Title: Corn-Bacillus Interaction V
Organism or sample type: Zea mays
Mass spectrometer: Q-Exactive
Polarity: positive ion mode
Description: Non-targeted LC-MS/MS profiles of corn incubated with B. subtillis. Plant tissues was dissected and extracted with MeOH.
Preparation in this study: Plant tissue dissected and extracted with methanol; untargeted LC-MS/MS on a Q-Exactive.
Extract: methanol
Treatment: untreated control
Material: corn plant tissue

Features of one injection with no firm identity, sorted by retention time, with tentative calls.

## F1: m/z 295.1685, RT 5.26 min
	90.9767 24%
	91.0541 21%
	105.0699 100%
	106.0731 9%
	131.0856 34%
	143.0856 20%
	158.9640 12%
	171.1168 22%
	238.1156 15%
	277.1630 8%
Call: Fragment formulas: 171.1168 C13H15+, 131.0856 C10H11+, 105.0699 C8H9+. Ion C20H23O2+, likely [M+H]+ of C20H22O2; structure open. Estimated probability 0.86.

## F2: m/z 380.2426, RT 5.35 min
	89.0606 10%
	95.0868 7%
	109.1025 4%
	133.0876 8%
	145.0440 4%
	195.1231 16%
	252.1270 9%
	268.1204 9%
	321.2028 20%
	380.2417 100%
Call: Best ion formula, uncertain: C19H35NNaO5+. This ion alone may not settle the call. Estimated probability 0.87.

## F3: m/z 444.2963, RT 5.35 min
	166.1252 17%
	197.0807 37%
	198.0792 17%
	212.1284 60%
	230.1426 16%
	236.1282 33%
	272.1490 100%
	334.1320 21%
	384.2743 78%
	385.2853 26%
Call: Mass differences fit C2H4O2 to 384.2743.
